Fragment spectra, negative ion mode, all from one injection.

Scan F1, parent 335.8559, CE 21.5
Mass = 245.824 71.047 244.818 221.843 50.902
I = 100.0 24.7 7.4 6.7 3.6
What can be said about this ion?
Reads as inorganic or metal-containing ion. A better scan would help confirm this. Confidence 0.78. Retention time: 1820 s.

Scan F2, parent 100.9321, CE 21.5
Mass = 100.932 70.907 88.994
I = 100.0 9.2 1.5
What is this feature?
Reads as inorganic or metal-containing ion. A better scan would help confirm this. Confidence 0.77. Retention time: 1820 s.

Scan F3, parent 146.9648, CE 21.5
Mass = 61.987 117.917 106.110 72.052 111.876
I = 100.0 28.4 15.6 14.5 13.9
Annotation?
Reads as inorganic or metal-containing ion. Confidence 0.65. Retention time: 1819 s.

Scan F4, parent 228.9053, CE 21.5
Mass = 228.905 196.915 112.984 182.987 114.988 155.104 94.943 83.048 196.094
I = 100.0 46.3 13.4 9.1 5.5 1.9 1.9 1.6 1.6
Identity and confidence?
Reads as inorganic or metal-containing ion. Confidence 0.80. Retention time: 1821 s.

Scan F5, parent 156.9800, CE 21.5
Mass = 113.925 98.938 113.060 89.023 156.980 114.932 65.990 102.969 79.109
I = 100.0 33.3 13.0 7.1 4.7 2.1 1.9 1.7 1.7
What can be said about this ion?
Reads as inorganic or metal-containing ion. Confidence 0.80. Retention time: 1822 s.

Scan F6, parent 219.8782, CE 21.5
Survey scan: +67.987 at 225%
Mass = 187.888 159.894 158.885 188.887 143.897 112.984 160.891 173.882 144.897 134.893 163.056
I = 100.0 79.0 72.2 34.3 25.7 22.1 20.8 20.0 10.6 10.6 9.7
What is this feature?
Reads as inorganic or metal-containing ion. Confidence 0.80. Retention time: 1819 s.

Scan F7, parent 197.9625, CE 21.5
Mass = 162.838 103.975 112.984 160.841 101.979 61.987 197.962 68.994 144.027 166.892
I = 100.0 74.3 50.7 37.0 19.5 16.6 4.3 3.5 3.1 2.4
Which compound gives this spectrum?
Reads as inorganic or metal-containing ion. Confidence 0.80. The spectrum may be mixed. Retention time: 1821 s.

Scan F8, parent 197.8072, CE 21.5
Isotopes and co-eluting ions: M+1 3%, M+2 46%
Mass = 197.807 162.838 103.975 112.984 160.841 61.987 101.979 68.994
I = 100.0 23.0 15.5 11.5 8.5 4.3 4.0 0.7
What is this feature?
Reads as inorganic or metal-containing ion. Confidence 0.80. Retention time: 1822 s.

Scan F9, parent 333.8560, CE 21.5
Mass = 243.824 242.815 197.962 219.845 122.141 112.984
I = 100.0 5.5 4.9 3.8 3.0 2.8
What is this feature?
Reads as inorganic or metal-containing ion. A better scan would help confirm this. Confidence 0.78. Retention time: 1819 s.

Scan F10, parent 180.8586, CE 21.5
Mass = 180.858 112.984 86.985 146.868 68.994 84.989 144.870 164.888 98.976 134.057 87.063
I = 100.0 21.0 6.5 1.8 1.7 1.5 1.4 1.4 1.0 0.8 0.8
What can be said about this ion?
Reads as inorganic or metal-containing ion. Confidence 0.80. The spectrum may be mixed. Retention time: 1822 s.

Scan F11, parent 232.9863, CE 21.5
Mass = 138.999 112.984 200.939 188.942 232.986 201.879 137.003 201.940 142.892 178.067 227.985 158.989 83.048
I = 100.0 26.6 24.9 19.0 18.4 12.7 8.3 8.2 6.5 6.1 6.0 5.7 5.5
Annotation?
Reads as inorganic or metal-containing ion. A better scan would help confirm this. Confidence 0.78. The spectrum may be mixed. Retention time: 1821 s.

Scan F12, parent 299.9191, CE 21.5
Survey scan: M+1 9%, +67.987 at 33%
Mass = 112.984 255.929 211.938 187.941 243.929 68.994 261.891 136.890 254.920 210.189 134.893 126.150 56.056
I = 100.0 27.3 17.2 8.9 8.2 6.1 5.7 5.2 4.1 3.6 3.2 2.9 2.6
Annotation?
Reads as inorganic or metal-containing ion. Confidence 0.80. Retention time: 1819 s.

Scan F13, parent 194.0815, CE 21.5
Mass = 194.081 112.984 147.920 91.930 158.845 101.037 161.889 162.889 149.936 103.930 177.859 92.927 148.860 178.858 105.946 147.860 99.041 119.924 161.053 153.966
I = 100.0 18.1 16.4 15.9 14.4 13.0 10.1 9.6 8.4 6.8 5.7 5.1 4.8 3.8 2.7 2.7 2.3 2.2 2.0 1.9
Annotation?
Reads as inorganic or metal-containing ion. A better scan would help confirm this. Confidence 0.78. The spectrum may be mixed. Retention time: 1822 s.

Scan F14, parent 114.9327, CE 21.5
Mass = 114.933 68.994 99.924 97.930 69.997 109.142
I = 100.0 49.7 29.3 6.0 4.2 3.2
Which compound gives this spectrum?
Reads as inorganic or metal-containing ion. A better scan would help confirm this. Confidence 0.78. The spectrum may be mixed. Retention time: 1821 s.

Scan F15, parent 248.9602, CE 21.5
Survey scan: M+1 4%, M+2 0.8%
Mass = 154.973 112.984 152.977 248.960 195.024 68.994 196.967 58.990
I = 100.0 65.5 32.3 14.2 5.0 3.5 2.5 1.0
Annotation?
Reads as inorganic or metal-containing ion. Confidence 0.80. Retention time: 1822 s.

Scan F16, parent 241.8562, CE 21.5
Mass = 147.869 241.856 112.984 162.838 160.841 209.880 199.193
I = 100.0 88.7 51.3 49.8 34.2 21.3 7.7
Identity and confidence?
Reads as inorganic or metal-containing ion. A better scan would help confirm this. Confidence 0.78. Retention time: 1820 s.

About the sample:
Species: Solanum lycopersicum
Acquired on: Thermo Q Exactive Plus Orbitrap
Study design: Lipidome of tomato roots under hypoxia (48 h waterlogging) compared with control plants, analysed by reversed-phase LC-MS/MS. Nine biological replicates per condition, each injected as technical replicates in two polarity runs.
Method: C30 reversed phase, negative mode
Treatment: hypoxia (48 h waterlogging)
Material: roots
Extract: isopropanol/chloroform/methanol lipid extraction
Strain: Moneymaker
Data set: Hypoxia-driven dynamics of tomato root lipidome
